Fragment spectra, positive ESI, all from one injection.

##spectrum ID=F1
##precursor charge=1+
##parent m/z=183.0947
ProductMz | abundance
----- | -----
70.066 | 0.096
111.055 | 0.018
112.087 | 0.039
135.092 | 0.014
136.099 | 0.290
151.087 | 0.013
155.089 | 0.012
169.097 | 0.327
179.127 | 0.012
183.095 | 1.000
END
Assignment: Unknown. Elutes at 6.1 min.

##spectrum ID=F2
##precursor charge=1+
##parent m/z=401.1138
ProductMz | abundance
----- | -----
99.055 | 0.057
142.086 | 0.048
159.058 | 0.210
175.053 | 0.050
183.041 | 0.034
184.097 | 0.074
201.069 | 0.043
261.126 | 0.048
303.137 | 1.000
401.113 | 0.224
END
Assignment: Tentatively S-acetylphosphopantotheine, CC(=O)SCCNC(=O)CCNC(=O)C(O)C(C)(C)COP(=O)(O)O (C13H25N2O8PS, [M+H]+). Class: Carboxylic acids and derivatives. Confidence 0.70. Elutes at 6.2 min.
Candidates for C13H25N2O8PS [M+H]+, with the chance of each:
  S-acetylphosphopantotheine, CC(=O)SCCNC(=O)CCNC(=O)C(O)C(C)(C)COP(=O)(O)O (0.70)
  other (0.30)
Fragment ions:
  99.055 = C4H7N2O+
  142.086 = C7H12NO2+
  159.058 = C6H11N2OS+
  175.053 = C6H11N2O2S+
  184.097 = C9H14NO3+
  201.069 = C8H13N2O2S+
  261.126 = C11H21N2O3S+ (loss of C2H5O5P)
  303.137 = C13H23N2O4S+ (loss of H3PO4)
  401.113 = C13H26N2O8PS+ (precursor)

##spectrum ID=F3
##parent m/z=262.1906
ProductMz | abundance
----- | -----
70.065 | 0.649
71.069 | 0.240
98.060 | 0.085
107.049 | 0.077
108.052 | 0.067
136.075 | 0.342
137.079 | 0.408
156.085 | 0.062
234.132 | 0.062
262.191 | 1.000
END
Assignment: Best ion formula, uncertain: C15H24N3O+. Confidence 0.51. Elutes at 6.3 min.
Fragment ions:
  70.065 = C4H8N+ (loss of C11H16N2O)
  98.060 = C5H8NO+ (loss of C10H16N2)
  107.049 = C7H7O+ (loss of C8H17N3)
  136.075 = C8H10NO+ (loss of C7H14N2)
  262.191 = C15H24N3O+ (precursor)

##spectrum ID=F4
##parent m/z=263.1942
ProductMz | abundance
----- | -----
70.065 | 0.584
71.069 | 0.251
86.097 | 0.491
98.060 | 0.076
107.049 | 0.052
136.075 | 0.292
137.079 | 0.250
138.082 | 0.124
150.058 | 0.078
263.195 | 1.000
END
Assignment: Unknown. Elutes at 6.3 min.

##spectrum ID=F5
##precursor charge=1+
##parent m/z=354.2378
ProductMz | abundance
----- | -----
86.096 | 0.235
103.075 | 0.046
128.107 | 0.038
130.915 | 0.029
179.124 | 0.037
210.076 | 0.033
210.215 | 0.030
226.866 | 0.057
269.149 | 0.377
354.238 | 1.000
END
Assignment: C18H32N3O4+; most likely C18H31N3O4 as [M+H]+. No structure assigned. Confidence 0.86. Elutes at 6.3 min.
Candidates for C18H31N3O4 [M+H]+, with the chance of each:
  O=C1CNC2CCC(CC(=O)NCCN3CCCCC3)OC2COC1 (in silico) (0.19)
  other (0.81)
Fragment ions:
  86.096 = C5H12N+
  103.075 = C5H11O2+
  128.107 = C7H14NO+
  210.076 = C10H12NO4+ (loss of C8H20N2)
  269.149 = C13H21N2O4+ (loss of C5H11N)
  354.238 = C18H32N3O4+ (precursor)

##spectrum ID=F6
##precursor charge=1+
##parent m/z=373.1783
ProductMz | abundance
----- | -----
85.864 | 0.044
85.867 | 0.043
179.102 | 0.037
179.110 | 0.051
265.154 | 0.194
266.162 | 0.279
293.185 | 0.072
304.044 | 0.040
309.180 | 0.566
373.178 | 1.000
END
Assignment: Candidate ion formulas, none certain: C17H29N2O5S+ (56% of fragment height). The first would be C17H28N2O5S as [M+H]+. Assuming C17H29N2O5S+: assigned ions: 309.180 C16H25N2O4+, 293.185 C16H25N2O3+, 265.154 C14H21N2O3+, 179.110 C8H19O2S+, 179.102 C6H15N2O4+. Elutes at 6.3 min.

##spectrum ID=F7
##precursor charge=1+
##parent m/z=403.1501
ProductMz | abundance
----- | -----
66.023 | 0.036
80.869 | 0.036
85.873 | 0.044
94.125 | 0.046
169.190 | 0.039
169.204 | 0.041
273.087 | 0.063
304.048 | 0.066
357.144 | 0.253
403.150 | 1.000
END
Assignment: Mass differences fit CH2O2 to 357.144. Candidate ion formulas, none certain: C18H28O8P+ (37% of fragment height). Elutes at 6.3 min.

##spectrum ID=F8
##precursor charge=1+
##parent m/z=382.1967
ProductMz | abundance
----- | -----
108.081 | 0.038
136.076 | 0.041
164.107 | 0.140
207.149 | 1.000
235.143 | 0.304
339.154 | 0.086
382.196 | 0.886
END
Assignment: Best ion formula, uncertain: C18H28N3O6+. Confidence 0.69. Elutes at 6.3 min.
Fragment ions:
  136.076 = C8H10NO+
  164.107 = C10H14NO+
  207.149 = C12H19N2O+ (loss of C6H9NO5)
  235.143 = C13H19N2O2+ (loss of C5H9NO4)
  339.154 = C16H23N2O6+ (loss of C2H5N)
  382.196 = C18H28N3O6+ (precursor)

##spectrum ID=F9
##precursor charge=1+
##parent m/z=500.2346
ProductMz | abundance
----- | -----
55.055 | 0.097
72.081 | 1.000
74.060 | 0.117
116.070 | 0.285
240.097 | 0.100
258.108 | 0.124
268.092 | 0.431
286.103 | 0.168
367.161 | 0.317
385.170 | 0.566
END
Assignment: Best ion formula, uncertain: C21H34N5O9+. Confidence 0.69. Elutes at 6.4 min.
Fragment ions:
  55.055 = C4H7+
  72.081 = C4H10N+
  74.060 = C3H8NO+
  116.070 = C5H10NO2+
  240.097 = C10H14N3O4+
  258.108 = C10H16N3O5+
  268.092 = C11H14N3O5+
  286.103 = C11H16N3O6+
  367.161 = C16H23N4O6+ (loss of C5H11NO3)
  385.170 = C16H25N4O7+ (loss of C5H9NO2)

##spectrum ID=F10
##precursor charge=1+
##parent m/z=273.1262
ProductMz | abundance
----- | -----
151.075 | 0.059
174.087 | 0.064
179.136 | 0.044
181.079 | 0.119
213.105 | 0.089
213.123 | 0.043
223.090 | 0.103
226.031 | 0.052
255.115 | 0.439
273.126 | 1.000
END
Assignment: Best ion formula, uncertain: C12H21N2O3S+. Confidence 0.72. Elutes at 6.4 min.
Fragment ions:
  151.075 = C9H11O2+ (loss of C3H10N2OS)
  181.079 = C9H13N2S+ (loss of C3H8O3)
  213.105 = C10H17N2OS+ (loss of C2H4O2)
  213.123 = C10H17N2O3+ (loss of C2H4S)
  223.090 = C11H15N2OS+ (loss of CH6O2)
  255.115 = C12H19N2O2S+ (loss of H2O)
  273.126 = C12H21N2O3S+ (precursor)

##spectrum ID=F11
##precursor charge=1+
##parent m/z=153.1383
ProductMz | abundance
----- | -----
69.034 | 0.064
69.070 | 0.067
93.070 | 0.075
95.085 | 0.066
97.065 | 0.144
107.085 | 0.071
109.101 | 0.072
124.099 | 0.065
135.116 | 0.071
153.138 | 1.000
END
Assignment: Best ion formula, uncertain: C9H17N2+. Confidence 0.80. Elutes at 6.4 min.
Fragment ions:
  69.070 = C5H9+ (loss of C4H8N2)
  93.070 = C7H9+ (loss of C2H8N2)
  95.085 = C7H11+ (loss of C2H6N2)
  107.085 = C8H11+ (loss of CH6N2)
  109.101 = C8H13+ (loss of CH4N2)
  153.138 = C9H17N2+ (precursor)

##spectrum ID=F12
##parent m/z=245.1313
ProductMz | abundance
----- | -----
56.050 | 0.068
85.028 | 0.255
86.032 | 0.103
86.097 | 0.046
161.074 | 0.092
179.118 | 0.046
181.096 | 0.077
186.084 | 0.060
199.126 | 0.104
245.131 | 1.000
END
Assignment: Mass differences fit CH2O2 to 199.126. By mass alone: 86.097 C5H12N+, 85.028 C4H5O2+. Possible markers: 86.097 (leucine or isoleucine immonium). Elutes at 6.4 min.

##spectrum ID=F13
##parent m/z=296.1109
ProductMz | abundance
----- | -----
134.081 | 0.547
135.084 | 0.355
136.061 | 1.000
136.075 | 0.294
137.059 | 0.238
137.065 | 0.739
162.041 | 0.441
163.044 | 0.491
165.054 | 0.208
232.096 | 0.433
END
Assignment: Mass differences fit CH2O2 + H2O to 232.096. By mass alone: 162.041 C6H4N5O+, 136.075 C8H10NO+, 136.061 C5H6N5+, 134.081 C5H12NO3+. Possible markers: 136.075 (tyrosine immonium), 136.061 (protonated adenine). Elutes at 6.4 min.

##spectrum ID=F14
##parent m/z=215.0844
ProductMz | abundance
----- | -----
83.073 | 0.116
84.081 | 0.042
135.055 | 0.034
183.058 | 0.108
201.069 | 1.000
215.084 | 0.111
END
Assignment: Mass differences fit CH4O to 183.058. Candidate ion formulas, none certain: C9H15N2O2S+ (71% of fragment height). The first would be C9H14N2O2S as [M+H]+. Assuming C9H15N2O2S+: main product ions: 201.069 C8H13N2O2S+, 183.058 C8H11N2OS+, 84.081 C5H10N+. Elutes at 6.4 min.

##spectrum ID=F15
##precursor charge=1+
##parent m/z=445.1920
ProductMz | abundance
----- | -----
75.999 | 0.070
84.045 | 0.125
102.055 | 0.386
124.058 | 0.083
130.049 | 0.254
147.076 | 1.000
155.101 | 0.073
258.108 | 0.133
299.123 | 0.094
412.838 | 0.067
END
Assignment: Reads as magnesium adduct ion (MgC16H36NO9Cl+). Confidence 0.55. Elutes at 6.4 min.

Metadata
Method: positive ionization, MS/MS, C18 HPLC-HRMS
Run type: pooled QC
Data set: Comparative metabolomics with Metaboseek reveals functions of peroxisomal alpha-oxidation in C. elegans
